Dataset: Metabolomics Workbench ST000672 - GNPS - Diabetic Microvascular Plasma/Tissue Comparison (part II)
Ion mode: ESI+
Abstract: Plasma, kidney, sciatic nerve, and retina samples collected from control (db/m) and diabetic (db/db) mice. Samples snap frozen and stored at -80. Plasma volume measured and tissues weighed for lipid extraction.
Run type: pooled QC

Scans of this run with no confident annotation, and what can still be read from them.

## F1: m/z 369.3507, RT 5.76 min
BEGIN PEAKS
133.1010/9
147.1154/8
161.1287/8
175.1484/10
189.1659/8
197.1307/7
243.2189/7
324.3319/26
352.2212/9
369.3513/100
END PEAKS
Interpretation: Best ion formula, uncertain: C27H45+.

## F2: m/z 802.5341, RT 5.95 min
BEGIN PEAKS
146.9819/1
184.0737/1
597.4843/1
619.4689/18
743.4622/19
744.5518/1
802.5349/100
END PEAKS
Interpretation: Probably PC 36:5, C44H78NO8P, as [M+Na]+. Confidence 0.86.
Peak formulas, by exact mass: 743.4622: C41H69NaO8P+ (C3H9N lost) | 802.5349: C44H78NNaO8P+ precursor

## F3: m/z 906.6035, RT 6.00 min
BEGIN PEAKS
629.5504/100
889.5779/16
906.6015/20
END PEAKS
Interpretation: A weak lead: PI 38:3, C47H85O13P, [M+NH4]+. Confidence 0.50.
Peak formulas, by exact mass: 629.5504: C41H73O4+ | 889.5779: C47H86O13P+ (NH3 lost) | 906.6015: C47H89NO13P+ precursor

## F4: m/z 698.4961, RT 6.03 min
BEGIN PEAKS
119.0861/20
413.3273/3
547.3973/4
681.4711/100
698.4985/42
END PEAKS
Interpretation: Best ion formula, uncertain: C42H68NO7+. Confidence 0.58.
Candidates for C42H64O7 [M+NH4]+, with the chance of each: CCCCCCCCCCCCCCCCCC(=O)OCC(O)C1OC(c2ccc(C)c(C)c2)OC2COC(c3ccc(C)c(C)c3)OC21, p=0.14 | none of these, p=0.86
Peak formulas, by exact mass: 119.0861: C9H11+ | 547.3973: C33H55O6+ (C9H13NO lost) | 681.4711: C42H65O7+ (NH3 lost) | 698.4985: C42H68NO7+ precursor

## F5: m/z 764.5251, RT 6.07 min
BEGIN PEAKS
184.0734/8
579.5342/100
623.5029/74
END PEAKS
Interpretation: Best ion formula, uncertain: C43H75NO8P+. This scan alone may not settle the call. Confidence 0.81.
Peak formulas, by exact mass: 184.0734: C5H15NO4P+ | 579.5342: C37H71O4+ (C6H4NO4P lost)

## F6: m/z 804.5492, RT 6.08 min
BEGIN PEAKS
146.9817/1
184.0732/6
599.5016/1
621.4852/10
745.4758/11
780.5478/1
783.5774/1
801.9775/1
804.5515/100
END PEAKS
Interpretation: Ion C44H80NNaO8P+, likely [M+Na]+ of C44H80NO8P; structure open. Class: Glycerophospholipids. Confidence 0.73.
Peak formulas, by exact mass: 146.9817: C2H5NaO4P+ | 745.4758: C41H71NaO8P+ (C3H9N lost) | 804.5515: C44H80NNaO8P+ precursor

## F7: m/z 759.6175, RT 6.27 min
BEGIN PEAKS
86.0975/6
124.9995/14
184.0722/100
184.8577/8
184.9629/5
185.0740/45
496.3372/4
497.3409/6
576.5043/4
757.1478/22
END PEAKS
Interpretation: A weak lead: SM 37:3;O2, C42H81N2O6P, [M+NH4]+. What was isolated is the M+1 isotope of that ion. Confidence 0.60.

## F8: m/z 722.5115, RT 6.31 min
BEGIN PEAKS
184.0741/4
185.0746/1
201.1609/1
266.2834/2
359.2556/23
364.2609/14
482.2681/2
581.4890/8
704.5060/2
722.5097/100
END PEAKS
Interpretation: Ion formula C41H73NO7P+; adduct and structure open.

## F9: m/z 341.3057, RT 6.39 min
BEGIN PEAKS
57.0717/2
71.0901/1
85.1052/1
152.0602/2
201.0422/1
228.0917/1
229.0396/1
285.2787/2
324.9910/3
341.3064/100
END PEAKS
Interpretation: Ion formula C21H41O3+; adduct and structure open.

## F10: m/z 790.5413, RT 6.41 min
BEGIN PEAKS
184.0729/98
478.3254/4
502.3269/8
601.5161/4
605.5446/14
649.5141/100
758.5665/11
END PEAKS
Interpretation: Best ion formula, uncertain: C45H77NO8P+. Class: Glycerophospholipids. Confidence 0.83.
Peak formulas, by exact mass: 184.0729: C5H15NO4P+ | 502.3269: C26H49NO6P+

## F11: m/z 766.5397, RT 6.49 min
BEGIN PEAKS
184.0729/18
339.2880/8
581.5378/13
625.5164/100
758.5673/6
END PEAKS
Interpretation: Ion formula C43H77NO8P+; adduct and structure open.

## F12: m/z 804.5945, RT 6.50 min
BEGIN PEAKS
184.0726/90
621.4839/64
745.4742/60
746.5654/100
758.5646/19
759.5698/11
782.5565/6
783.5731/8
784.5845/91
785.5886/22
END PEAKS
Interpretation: Best ion formula, uncertain: C47H83NO7P+.
Peak formulas, by exact mass: 184.0726: C5H15NO4P+ | 621.4839: C34H70O7P+ (C13H13N lost) | 746.5654: C45H79O6P+• | 758.5646: C46H79O6P+• | 759.5698: C46H80O6P+ (CH3NO lost)

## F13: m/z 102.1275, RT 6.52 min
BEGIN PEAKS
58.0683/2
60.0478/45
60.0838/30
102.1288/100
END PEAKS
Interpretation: Best ion formula, uncertain: C6H16N+.

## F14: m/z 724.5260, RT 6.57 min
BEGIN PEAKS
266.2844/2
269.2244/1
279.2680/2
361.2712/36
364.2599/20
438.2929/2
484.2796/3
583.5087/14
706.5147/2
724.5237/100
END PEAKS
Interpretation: Ion formula C41H75NO7P+; adduct and structure open.

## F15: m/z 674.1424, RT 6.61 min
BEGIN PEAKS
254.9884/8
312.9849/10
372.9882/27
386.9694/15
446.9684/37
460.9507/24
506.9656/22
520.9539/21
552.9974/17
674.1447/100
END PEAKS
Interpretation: Likely inorganic or metal-containing ion. Confidence 0.80.

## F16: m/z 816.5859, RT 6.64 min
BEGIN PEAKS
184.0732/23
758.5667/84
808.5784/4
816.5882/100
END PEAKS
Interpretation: Probably PC O-40:8, C48H82NO7P, as [M+H]+. Confidence 0.73.
Peak formulas, by exact mass: 184.0732: C5H15NO4P+ | 758.5667: C46H79O6P+• | 816.5882: C48H83NO7P+ precursor

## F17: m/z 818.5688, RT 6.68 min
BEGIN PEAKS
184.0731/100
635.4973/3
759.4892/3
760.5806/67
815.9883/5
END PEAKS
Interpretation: Best ion formula, uncertain: C45H82NNaO8P+. This ion alone may not settle the call. Confidence 0.62.

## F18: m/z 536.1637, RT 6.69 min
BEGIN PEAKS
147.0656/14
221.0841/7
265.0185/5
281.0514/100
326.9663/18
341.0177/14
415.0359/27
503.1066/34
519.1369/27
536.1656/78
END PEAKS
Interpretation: Likely siloxane background ion. Confidence 0.95.

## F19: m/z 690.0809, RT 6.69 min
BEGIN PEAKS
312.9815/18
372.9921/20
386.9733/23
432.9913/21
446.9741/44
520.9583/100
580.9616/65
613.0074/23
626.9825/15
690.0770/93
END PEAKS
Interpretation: Likely inorganic or metal-containing ion. This scan alone may not settle the call. Confidence 0.65.

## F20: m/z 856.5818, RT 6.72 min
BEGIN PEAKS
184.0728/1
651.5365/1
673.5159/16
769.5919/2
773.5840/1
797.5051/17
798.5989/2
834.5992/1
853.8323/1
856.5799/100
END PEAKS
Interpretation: Ion C48H84NNaO8P+, likely [M+Na]+ of C48H84NO8P; structure open. Class: Glycerophospholipids. Confidence 0.87.
Peak formulas, by exact mass: 797.5051: C45H75NaO8P+ (C3H9N lost) | 856.5799: C48H84NNaO8P+ precursor

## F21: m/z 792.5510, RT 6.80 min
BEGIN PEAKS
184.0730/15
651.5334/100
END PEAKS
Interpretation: Ion formula C45H79NO8P+; adduct and structure open.

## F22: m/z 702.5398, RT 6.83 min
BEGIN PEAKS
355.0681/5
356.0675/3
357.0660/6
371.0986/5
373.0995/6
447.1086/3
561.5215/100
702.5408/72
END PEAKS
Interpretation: Best ion formula, uncertain: C39H77NO7P+. This scan alone may not settle the call. Confidence 0.75.
Peak formulas, by exact mass: 561.5215: C37H69O3+ (C2H8NO4P lost) | 702.5408: C39H77NO7P+ precursor

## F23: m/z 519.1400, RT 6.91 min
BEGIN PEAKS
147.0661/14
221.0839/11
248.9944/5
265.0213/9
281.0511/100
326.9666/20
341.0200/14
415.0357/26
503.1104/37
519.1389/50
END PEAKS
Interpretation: Likely siloxane background ion. Confidence 0.95.

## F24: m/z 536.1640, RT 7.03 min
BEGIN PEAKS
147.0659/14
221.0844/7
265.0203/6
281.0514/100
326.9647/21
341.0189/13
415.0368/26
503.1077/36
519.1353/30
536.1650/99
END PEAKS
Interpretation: Likely siloxane background ion. Confidence 0.95.

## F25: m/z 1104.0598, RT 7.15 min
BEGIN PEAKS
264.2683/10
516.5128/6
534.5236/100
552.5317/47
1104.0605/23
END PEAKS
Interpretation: Best ion formula, uncertain: C70H139N2O6+. Much of the strong signal is not assigned to this ion.

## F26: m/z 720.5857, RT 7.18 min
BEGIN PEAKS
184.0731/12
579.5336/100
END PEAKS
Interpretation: Candidate ion formulas, none certain: C40H83NO7P+, score 0.39.

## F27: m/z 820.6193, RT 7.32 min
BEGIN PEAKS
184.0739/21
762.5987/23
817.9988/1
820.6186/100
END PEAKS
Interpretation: Ion C48H87NO7P+, likely [M+H]+ of C48H86NO7P; structure open. Class: Glycerophospholipids. Confidence 0.83.
Peak formulas, by exact mass: 184.0739: C5H15NO4P+ | 762.5987: C46H83O6P+• | 820.6186: C48H87NO7P+ precursor

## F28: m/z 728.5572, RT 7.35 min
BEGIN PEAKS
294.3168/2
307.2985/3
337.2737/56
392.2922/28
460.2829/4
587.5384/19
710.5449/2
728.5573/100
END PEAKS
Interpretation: A weak lead: PE O-36:3, C41H78NO7P, [M+H]+. Confidence 0.52.
Peak formulas, by exact mass: 294.3168: C20H40N+ | 307.2985: C21H39O+ | 337.2737: C21H37O3+ | 392.2922: C20H43NO4P+ | 460.2829: C23H43NO6P+ | 587.5384: C39H71O3+ (C2H8NO4P lost) | 710.5449: C41H77NO6P+ (H2O lost) | 728.5573: C41H79NO7P+ precursor

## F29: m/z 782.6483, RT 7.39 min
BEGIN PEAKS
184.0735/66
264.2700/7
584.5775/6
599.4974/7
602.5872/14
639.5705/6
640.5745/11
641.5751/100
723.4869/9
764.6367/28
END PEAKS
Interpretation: Losses from the precursor: H2O to 764.6367, C6H12O6 to 602.5872.

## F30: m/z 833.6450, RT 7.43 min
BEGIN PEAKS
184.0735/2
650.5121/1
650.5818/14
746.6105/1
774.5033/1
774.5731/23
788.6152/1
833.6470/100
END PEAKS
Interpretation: Ion formula C47H91N2NaO6P+; adduct and structure open.

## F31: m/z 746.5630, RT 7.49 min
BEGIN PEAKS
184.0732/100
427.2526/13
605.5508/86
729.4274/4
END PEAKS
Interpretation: Best ion formula, uncertain: C41H81NO8P+. Confidence 0.82.
Peak formulas, by exact mass: 184.0732: C5H15NO4P+ | 605.5508: C39H73O4+ (C2H8NO4P lost)

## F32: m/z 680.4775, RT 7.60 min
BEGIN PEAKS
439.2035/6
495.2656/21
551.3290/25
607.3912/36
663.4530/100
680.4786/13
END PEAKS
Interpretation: Likely Tris(2,4-di-tert-butylphenyl)phosphate, CC(C)(C)c1ccc(OP(=O)(Oc2ccc(C(C)(C)C)cc2C(C)(C)C)Oc2ccc(C(C)(C)C)cc2C(C)(C)C)c(C(C)(C)C)c1 or a close isomer (C42H63O4P, [M+NH4]+). Class: Organic phosphoric acids and derivatives. Confidence 0.78.
Candidates for C42H63O4P [M+NH4]+, with the chance of each: Tris(2,4-di-tert-butylphenyl)phosphate, CC(C)(C)c1ccc(OP(=O)(Oc2ccc(C(C)(C)C)cc2C(C)(C)C)Oc2ccc(C(C)(C)C)cc2C(C)(C)C)c(C(C)(C)C)c1, p=0.36 | tris(3,5-ditert-butylphenyl) phosphate, CC(C)(C)c1cc(OP(=O)(Oc2cc(C(C)(C)C)cc(C(C)(C)C)c2)Oc2cc(C(C)(C)C)cc(C(C)(C)C)c2)cc(C(C)(C)C)c1, p=0.04 | none of these, p=0.60
Peak formulas, by exact mass: 439.2035: C26H32O4P+ | 495.2656: C30H40O4P+ (C12H27N lost) | 551.3290: C34H48O4P+ (C8H19N lost) | 607.3912: C38H56O4P+ (C4H11N lost) | 663.4530: C42H64O4P+ (NH3 lost) | 680.4786: C42H67NO4P+ precursor

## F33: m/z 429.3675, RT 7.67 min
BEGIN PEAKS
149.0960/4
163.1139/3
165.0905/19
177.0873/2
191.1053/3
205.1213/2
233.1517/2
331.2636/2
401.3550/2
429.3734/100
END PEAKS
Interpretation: Candidate ion formulas, none certain: C24H49N2O4+, score 0.73. The first would be C24H48N2O4 as [M+H]+. Assuming C24H49N2O4+: fragments: 233.1517 C10H21N2O4+, 205.1213 C13H17O2+, 177.0873 C6H13N2O4+, 165.0905 C10H13O2+, 149.0960 C10H13O+.

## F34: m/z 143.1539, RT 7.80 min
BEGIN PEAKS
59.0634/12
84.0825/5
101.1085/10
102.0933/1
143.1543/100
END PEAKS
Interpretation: Ion C8H19N2+, likely [M+H]+ of C8H18N2; structure open.
